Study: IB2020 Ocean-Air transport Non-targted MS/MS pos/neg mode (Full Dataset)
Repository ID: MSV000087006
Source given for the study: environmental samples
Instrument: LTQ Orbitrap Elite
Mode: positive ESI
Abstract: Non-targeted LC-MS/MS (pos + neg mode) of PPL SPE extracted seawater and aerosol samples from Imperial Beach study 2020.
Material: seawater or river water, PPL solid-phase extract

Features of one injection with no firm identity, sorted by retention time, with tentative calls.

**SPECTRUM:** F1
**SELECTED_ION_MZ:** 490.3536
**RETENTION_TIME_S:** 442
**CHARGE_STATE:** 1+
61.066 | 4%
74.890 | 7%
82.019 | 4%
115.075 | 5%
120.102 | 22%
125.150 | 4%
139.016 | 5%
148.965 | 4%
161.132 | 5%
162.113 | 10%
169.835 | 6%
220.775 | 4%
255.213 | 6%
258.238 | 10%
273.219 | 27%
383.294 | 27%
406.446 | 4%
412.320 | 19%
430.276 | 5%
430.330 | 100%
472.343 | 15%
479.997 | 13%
C29H48NO5+; most likely C29H47NO5 as [M+H]+. No structure assigned. Likely class: Steroids and steroid derivatives. Confidence 0.90.
Ranked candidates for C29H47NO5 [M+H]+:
- CC(=O)OC1CC(CO)CNC12OC1CC3C4CCC5CC(O)CCC5(C)C4CCC3(C)C1C2C (in silico) 0.17
- other 0.83
Peaks:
- 430.330 = C27H44NO3+ loss of C2H4O2
- 412.320 = C27H42NO2+ loss of C2H6O3
- 383.294 = C26H39O2+
- 273.219 = C19H29O+
- 161.132 = C12H17+
- 120.102 = C5H14NO2+
- 115.075 = C6H11O2+

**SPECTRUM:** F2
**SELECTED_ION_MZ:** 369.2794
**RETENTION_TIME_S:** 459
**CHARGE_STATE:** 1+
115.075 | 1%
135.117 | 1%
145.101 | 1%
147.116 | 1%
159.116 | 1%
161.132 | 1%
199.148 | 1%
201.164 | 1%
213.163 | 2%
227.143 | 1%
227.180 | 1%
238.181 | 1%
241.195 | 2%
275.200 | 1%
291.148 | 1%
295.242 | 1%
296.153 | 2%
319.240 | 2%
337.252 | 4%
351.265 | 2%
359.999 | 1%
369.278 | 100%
C25H37O2+; most likely C25H40O4 as [M+H-2H2O]+. No structure assigned. Likely class: Steroids and steroid derivatives. Confidence 0.84.
Peaks:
- 369.278 = precursor
- 337.252 = C24H33O+ loss of CH4O
- 319.240 = C24H31+ loss of CH6O2
- 275.200 = C18H27O2+ loss of C7H10
- 241.195 = C18H25+
- 227.143 = C16H19O+
- 213.163 = C16H21+
- 201.164 = C15H21+
- 199.148 = C15H19+
- 161.132 = C12H17+
- 159.116 = C12H15+
- 147.116 = C11H15+
- 145.101 = C11H13+
- 135.117 = C10H15+
- 115.075 = C6H11O2+

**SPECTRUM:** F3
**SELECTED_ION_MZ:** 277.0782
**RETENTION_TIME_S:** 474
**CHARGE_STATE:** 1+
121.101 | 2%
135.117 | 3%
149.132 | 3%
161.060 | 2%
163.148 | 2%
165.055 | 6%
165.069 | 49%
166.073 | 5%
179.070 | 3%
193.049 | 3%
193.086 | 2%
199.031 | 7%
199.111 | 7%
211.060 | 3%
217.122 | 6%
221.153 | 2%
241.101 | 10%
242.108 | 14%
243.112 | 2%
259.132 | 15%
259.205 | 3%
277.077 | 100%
[M+H-H2O]+ of C19H15ClO; best candidate, uncertain: (2-Chlorophenyl)diphenylmethanol, OC(c1ccccc1)(c1ccccc1)c1ccccc1Cl. Likely class: Triphenyl compounds. Confidence 0.64.
Ranked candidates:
- (2-Chlorophenyl)diphenylmethanol, OC(c1ccccc1)(c1ccccc1)c1ccccc1Cl as [M+H-H2O]+ 0.64
- (4-chlorophenyl)-diphenylmethanol, OC(c1ccccc1)(c1ccccc1)c1ccc(Cl)cc1 as [M+H-H2O]+ 0.07
- 9-(2-chlorophenyl)-9H-fluorene, Clc1ccccc1C1c2ccccc2-c2ccccc21 as [M+H]+ 0.07
- other 0.22
Peaks:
- 277.077 = precursor
- 242.108 = C19H14+•
- 241.101 = C19H13+ loss of HCl
- 199.031 = C13H8Cl+ loss of C6H6
- 165.069 = C13H9+

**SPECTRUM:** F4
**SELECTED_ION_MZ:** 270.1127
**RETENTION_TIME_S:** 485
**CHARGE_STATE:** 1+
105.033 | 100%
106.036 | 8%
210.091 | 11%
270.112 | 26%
C16H16NO3+; most likely C16H15NO3 as [M+H]+. No structure assigned. Likely class: Organooxygen compounds. Confidence 0.78.
Ranked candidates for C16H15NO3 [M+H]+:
- methyl 5-benzoyl-2,3-dihydro-1H-pyrrolizine-1-carboxylate, COC(=O)C1CCn2c(C(=O)c3ccccc3)ccc21 0.18
- methyl 1-benzoyl-2,3-dihydropyrrolizine-1-carboxylate, COC(=O)C1(C(=O)c2ccccc2)CCn2cccc21 0.03
- other 0.79
Peaks:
- 270.112 = precursor
- 210.091 = C14H12NO+ loss of C2H4O2
- 105.033 = C7H5O+

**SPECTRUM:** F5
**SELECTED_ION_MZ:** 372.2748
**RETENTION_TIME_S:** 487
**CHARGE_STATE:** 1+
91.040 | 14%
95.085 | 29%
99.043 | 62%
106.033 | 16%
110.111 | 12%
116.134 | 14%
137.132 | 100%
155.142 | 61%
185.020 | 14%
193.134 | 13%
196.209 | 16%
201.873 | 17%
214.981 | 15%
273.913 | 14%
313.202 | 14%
Ion formula probably C20H38NO5+. Confidence 0.87.
Peaks:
- 155.142 = C10H19O+
- 137.132 = C10H17+
- 99.043 = C5H7O2+
- 95.085 = C7H11+

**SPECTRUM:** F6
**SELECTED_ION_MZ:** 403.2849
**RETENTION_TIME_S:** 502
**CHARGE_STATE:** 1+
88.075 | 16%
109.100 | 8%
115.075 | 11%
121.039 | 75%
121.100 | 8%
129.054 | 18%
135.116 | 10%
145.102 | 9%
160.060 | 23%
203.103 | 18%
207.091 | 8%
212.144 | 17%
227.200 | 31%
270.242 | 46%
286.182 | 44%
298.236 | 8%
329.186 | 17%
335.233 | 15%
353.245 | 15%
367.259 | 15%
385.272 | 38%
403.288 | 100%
Neutral losses: H2O to 385.272. By mass alone: 160.060 C6H10NO4+, 129.054 C6H9O3+, 115.075 C6H11O2+, 109.100 C8H13+, 88.075 C4H10NO+.

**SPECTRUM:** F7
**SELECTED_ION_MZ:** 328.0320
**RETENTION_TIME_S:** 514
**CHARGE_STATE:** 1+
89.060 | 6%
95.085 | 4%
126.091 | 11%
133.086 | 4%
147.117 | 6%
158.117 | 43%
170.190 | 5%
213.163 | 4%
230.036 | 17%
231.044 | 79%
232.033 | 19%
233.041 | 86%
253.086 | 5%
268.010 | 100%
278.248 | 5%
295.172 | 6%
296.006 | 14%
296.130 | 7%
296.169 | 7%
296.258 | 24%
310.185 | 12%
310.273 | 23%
Ion formula probably C15H14Cl2NO3+. The selected precursor is its M+2 isotope peak.

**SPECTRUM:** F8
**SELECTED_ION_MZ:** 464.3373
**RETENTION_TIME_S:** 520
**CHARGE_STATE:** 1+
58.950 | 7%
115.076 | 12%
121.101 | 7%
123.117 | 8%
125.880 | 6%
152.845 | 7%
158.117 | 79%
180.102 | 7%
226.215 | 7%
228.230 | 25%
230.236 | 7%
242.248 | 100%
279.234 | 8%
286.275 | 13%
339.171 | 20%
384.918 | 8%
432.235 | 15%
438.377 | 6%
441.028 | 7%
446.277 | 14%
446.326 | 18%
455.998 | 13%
Ion formula probably C27H46NO5+. A better scan would help confirm this. Confidence 0.86.
Peaks:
- 446.326 = C27H44NO4+ loss of H2O
- 242.248 = C15H32NO+
- 226.215 = C14H28NO+
- 158.117 = C8H16NO2+
- 123.117 = C9H15+
- 121.101 = C9H13+
- 115.076 = C6H11O2+
